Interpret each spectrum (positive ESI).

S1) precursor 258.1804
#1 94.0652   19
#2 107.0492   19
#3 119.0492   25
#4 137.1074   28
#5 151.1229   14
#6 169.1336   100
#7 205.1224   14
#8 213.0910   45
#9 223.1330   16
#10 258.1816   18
Low-mass fragments fit 151.1229 C9H15N2+, 137.1074 C8H13N2+, 94.0652 C6H8N+. RT 174 s.

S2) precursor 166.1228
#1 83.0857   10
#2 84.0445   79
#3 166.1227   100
Ion formula C10H16NO+; adduct and structure open. RT 174 s.
Peak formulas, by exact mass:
166.1227 C10H16NO+ (precursor)
84.0445 C4H6NO+ (C6H10 lost)
83.0857 C6H11+ (C4H5NO lost)

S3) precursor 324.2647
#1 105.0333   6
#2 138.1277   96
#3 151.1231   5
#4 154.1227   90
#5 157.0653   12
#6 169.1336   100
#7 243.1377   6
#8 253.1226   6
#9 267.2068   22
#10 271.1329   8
Tentative composition C18H34N3O2+. RT 175 s.
Peak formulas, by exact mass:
267.2068 C15H27N2O2+ (C3H7N lost)
169.1336 C9H17N2O+
157.0653 C11H9O+
154.1227 C9H16NO+
151.1231 C9H15N2+
138.1277 C9H16N+
105.0333 C7H5O+

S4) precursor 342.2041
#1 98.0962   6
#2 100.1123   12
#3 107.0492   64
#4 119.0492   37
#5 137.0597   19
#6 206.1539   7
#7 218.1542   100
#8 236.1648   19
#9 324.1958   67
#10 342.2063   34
Low-mass fragments fit 100.1123 C6H14N+, 98.0962 C6H12N+. RT 176 s.

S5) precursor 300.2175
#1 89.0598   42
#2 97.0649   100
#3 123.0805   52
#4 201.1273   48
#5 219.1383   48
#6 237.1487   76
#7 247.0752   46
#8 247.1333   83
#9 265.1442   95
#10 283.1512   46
Tentative composition C16H30NO4+. RT 178 s.
Peak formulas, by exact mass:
237.1487 C14H21O3+ (C2H9NO lost)
219.1383 C14H19O2+ (C2H11NO2 lost)
201.1273 C14H17O+ (C2H13NO3 lost)
97.0649 C6H9O+

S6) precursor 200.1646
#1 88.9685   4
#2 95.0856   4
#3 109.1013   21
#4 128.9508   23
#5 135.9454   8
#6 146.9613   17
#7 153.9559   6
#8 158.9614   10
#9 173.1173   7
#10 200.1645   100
Tentative composition C11H22NO2+. The call may need more than this one scan. RT 178 s.

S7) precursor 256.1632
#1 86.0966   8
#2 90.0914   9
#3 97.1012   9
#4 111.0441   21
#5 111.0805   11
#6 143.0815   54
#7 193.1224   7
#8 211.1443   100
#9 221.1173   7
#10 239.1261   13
C12H22N3O3+; most likely C12H21N3O3 as [M+H]+. No structure assigned. RT 179 s.
Peak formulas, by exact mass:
211.1443 C11H19N2O2+ (CH3NO lost)
143.0815 C6H11N2O2+
111.0805 C7H11O+
111.0441 C6H7O2+
97.1012 C7H13+
90.0914 C4H12NO+
86.0966 C5H12N+

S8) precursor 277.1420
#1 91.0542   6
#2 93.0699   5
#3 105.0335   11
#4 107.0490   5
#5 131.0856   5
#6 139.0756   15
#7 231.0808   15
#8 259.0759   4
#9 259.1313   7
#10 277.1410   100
Tentative composition C14H22NaO4+. Another ion of the same compound would help confirm this. RT 179 s.
Peak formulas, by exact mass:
277.1410 C14H22NaO4+ (precursor)
259.1313 C14H20NaO3+ (H2O lost)
139.0756 C8H11O2+
131.0856 C10H11+
107.0490 C7H7O+
105.0335 C7H5O+
93.0699 C7H9+
91.0542 C7H7+

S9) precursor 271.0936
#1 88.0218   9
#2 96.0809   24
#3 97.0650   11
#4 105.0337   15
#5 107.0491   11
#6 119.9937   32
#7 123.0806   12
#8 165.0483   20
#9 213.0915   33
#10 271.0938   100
C14H16NaO4+; most likely C14H16O4 as [M+Na]+. No structure assigned. A better scan would help confirm this. RT 180 s.
Peak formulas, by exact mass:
271.0938 C14H16NaO4+ (precursor)
213.0915 C14H13O2+ (H3NaO2 lost)
107.0491 C7H7O+
105.0337 C7H5O+
97.0650 C6H9O+

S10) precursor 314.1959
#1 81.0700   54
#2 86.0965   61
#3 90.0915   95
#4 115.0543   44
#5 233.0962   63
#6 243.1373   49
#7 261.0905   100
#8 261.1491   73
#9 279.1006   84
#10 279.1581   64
Tentative composition C16H28NO5+. RT 181 s.
Peak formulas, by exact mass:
279.1581 C16H23O4+ (H2O + NH3 lost)
261.1491 C16H21O3+ (2 H2O + NH3 lost)
243.1373 C16H19O2+ (H9NO3 lost)
115.0543 C9H7+
81.0700 C6H9+

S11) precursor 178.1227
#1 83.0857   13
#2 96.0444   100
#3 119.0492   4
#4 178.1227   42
C11H16NO+; most likely C11H15NO as [M+H]+. No structure assigned. RT 184 s.
Peak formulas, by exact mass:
178.1227 C11H16NO+ (precursor)
96.0444 C5H6NO+ (C6H10 lost)
83.0857 C6H11+ (C5H5NO lost)

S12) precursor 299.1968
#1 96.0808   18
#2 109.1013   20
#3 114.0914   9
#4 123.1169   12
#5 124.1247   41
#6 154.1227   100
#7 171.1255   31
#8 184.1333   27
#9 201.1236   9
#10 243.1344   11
Tentative composition C15H27N2O4+. RT 184 s.
Peak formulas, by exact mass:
243.1344 C11H19N2O4+ (C4H8 lost)
201.1236 C9H17N2O3+ (C6H10O lost)
184.1333 C10H18NO2+
154.1227 C9H16NO+
123.1169 C9H15+
114.0914 C6H12NO+
109.1013 C8H13+
96.0808 C6H10N+

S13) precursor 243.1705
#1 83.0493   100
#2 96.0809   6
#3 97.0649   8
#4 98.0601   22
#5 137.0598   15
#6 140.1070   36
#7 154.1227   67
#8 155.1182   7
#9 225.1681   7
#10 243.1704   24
C12H23N2O3+; most likely C12H22N2O3 as [M+H]+. No structure assigned. RT 184 s.
Peak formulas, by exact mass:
243.1704 C12H23N2O3+ (precursor)
155.1182 C8H15N2O+ (C4H8O2 lost)
154.1227 C9H16NO+ (C3H7NO2 lost)
140.1070 C8H14NO+
98.0601 C5H8NO+
97.0649 C6H9O+
96.0809 C6H10N+
83.0493 C5H7O+

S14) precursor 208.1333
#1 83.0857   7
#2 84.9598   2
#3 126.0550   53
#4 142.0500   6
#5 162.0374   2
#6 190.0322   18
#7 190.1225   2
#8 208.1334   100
Tentative composition C12H18NO2+. RT 185 s.
Peak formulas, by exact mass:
208.1334 C12H18NO2+ (precursor)
190.1225 C12H16NO+ (H2O lost)
126.0550 C6H8NO2+ (C6H10 lost)
83.0857 C6H11+

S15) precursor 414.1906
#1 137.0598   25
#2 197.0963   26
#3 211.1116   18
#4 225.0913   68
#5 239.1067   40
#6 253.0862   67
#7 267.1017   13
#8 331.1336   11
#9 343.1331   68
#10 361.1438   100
[M+NH4]+ of C23H24O6; a weak lead is OCc1cc(CO)c(O)c(Cc2cc(Cc3cccc(CO)c3O)ccc2O)c1 or something close to it. RT 186 s.
Peak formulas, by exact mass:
361.1438 C23H21O4+ (2 H2O + NH3 lost)
343.1331 C23H19O3+ (H9NO3 lost)
331.1336 C22H19O3+ (CH9NO3 lost)
267.1017 C17H15O3+
253.0862 C16H13O3+
239.1067 C16H15O2+
225.0913 C15H13O2+
211.1116 C15H15O+
197.0963 C14H13O+
137.0598 C8H9O2+

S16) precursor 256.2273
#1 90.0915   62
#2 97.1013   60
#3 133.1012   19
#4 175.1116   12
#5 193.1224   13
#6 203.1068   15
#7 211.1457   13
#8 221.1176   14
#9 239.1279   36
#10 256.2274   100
Tentative composition C15H30NO2+. RT 186 s.
Peak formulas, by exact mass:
256.2274 C15H30NO2+ (precursor)
133.1012 C10H13+
97.1013 C7H13+
90.0915 C4H12NO+

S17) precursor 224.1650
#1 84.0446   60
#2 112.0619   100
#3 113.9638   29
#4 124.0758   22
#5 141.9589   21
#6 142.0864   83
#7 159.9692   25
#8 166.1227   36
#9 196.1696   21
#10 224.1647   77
Tentative composition C13H22NO2+. Another ion of the same compound would help confirm this. RT 186 s.
Peak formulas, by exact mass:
224.1647 C13H22NO2+ (precursor)
196.1696 C12H22NO+ (CO lost)
166.1227 C10H16NO+ (C3H6O lost)
142.0864 C7H12NO2+ (C6H10 lost)
124.0758 C7H10NO+
84.0446 C4H6NO+

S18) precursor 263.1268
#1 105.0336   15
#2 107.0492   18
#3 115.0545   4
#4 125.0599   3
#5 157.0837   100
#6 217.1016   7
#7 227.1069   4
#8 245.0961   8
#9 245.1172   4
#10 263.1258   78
Tentative composition C13H20NaO4+. RT 187 s.
Peak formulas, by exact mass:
263.1258 C13H20NaO4+ (precursor)
157.0837 C6H14NaO3+
115.0545 C9H7+
107.0492 C7H7O+
105.0336 C7H5O+

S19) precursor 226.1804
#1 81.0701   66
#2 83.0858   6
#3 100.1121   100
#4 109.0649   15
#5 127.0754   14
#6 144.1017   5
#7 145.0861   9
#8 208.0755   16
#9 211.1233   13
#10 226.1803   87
C13H24NO2+; most likely C13H23NO2 as [M+H]+. No structure assigned. RT 189 s.
Peak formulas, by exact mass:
226.1803 C13H24NO2+ (precursor)
144.1017 C7H14NO2+ (C6H10 lost)
127.0754 C7H11O2+ (C6H13N lost)
109.0649 C7H9O+
100.1121 C6H14N+
83.0858 C6H11+
81.0701 C6H9+

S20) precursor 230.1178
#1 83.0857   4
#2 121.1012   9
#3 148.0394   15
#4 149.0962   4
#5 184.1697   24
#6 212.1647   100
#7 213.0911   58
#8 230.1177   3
Tentative composition C14H16NO2+. Another ion of the same compound would help confirm this. Some main peaks are unassigned, so the spectrum may be mixed. RT 192 s.

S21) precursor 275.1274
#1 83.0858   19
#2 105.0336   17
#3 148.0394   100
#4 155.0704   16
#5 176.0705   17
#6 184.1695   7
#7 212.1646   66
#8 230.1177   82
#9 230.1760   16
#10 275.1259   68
Low-mass fragments fit 155.0704 C8H11O3+, 83.0858 C6H11+. RT 192 s.

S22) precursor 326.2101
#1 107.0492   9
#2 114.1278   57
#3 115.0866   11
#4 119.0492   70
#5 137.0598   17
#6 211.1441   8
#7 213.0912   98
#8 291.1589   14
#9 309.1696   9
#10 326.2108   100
Tentative composition C21H28NO2+. RT 193 s.
Peak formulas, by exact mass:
326.2108 C21H28NO2+ (precursor)
213.0912 C14H13O2+
137.0598 C8H9O2+
119.0492 C8H7O+
114.1278 C7H16N+
107.0492 C7H7O+

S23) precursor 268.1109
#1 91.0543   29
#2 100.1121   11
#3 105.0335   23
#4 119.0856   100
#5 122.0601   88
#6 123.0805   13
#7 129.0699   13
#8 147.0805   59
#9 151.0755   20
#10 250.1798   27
Low-mass fragments fit 129.0699 C10H9+, 119.0856 C9H11+, 100.1121 C6H14N+, 91.0543 C7H7+. Candidate ion formulas, none certain: C12H18N3O2S+ 0.30. RT 194 s.

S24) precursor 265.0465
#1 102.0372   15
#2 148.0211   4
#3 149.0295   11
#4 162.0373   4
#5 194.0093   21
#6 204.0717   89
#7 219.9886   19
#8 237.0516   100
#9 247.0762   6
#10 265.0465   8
Tentative composition C12H13N2OS2+. RT 194 s.
Peak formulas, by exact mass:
265.0465 C12H13N2OS2+ (precursor)
237.0516 C11H13N2S2+ (CO lost)
219.9886 C10H6NOS2+ (C2H7N lost)
204.0717 C11H12N2S+•
194.0093 C9H8NS2+ (C3H5NO lost)
162.0373 C9H8NS+
149.0295 C8H7NS+•
148.0211 C8H6NS+
102.0372 C4H8NS+
Ranked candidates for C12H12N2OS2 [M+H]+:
0.13 CN(C)C=C(SC=O)c1nc2ccccc2s1 (in silico)
0.87 none of these

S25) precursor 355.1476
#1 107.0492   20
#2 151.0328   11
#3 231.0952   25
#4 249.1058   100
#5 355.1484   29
C20H23N2O2S+; most likely C20H22N2O2S as [M+H]+. No structure assigned. RT 196 s.
Peak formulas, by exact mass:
355.1484 C20H23N2O2S+ (precursor)
249.1058 C13H17N2OS+
231.0952 C13H15N2S+
151.0328 C7H7N2S+
107.0492 C7H7O+

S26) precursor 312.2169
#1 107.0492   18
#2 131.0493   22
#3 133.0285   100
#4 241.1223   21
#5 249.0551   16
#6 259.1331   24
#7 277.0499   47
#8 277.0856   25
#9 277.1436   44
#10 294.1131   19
Unknown. RT 196 s.

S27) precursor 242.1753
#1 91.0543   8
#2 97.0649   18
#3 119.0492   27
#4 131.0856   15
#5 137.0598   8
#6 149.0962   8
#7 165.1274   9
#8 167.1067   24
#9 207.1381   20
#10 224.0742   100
C13H24NO3+; most likely C13H20O3 as [M+NH4]+. No structure assigned. RT 197 s.
Peak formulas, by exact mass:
207.1381 C13H19O2+ (H2O + NH3 lost)
167.1067 C10H15O2+ (C3H9NO lost)
165.1274 C11H17O+ (C2H7NO2 lost)
149.0962 C10H13O+ (C3H11NO2 lost)
131.0856 C10H11+
119.0492 C8H7O+
97.0649 C6H9O+
91.0543 C7H7+

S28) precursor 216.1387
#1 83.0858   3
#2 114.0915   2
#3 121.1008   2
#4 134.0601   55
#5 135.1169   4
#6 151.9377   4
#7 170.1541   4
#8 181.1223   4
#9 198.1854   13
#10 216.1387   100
C14H18NO+; most likely C14H17NO as [M+H]+. No structure assigned. RT 198 s.
Peak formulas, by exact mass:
216.1387 C14H18NO+ (precursor)
135.1169 C10H15+ (C4H3NO lost)
134.0601 C8H8NO+ (C6H10 lost)
121.1008 C9H13+ (C5H5NO lost)
83.0858 C6H11+
Ranked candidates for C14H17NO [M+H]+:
0.08 3-cyclohexyl-1H-indol-5-ol, Oc1ccc2[nH]cc(C3CCCCC3)c2c1
0.04 6-cyclohexyl-1,3-dihydroindol-2-one, O=C1Cc2ccc(C3CCCCC3)cc2N1
0.88 none of these

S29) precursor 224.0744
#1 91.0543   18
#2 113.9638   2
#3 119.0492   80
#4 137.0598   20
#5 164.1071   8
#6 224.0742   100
Tentative composition C11H14NO2S+. RT 198 s.
Peak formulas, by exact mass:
224.0742 C11H14NO2S+ (precursor)
164.1071 C10H14NO+ (COS lost)
137.0598 C8H9O2+ (C3H5NS lost)
119.0492 C8H7O+
91.0543 C7H7+

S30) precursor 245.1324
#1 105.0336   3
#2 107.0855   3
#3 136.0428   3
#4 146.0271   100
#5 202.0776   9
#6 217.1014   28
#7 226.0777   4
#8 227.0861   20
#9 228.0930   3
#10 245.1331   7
Losses from the precursor: C2H4 to 217.1014. Candidate ion formulas, none certain: C11H21N2O2S+ 0.17. RT 198 s.

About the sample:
Organism or sample type: Marinobacter
MS platform: Q Exactive
Preparation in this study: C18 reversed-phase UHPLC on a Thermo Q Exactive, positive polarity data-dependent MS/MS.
Treatment: iron 3 mM
Data set: Bacterial inhibitory zone exp 20190118
Repository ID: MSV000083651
